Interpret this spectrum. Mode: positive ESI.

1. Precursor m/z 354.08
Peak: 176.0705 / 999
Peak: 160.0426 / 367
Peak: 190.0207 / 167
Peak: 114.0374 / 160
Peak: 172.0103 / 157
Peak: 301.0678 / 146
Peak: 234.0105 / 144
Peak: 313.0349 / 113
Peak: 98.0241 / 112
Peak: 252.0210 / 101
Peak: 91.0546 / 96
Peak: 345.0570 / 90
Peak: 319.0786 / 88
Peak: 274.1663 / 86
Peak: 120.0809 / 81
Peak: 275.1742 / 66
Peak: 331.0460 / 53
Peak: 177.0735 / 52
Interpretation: Low-mass fragments fit 120.0809 C8H10N+, 98.0241 C4H4NO2+, 91.0546 C7H7+. Observed at 4.4 min.

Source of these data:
Instrument: Q Exactive
Preparation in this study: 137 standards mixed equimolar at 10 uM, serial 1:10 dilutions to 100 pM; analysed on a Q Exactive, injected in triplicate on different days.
Method: Q Exactive
Run type: standard
Material: mixture of 137 standard compounds
Dose: 10 uM
Study: 137 Standarts QE No Background
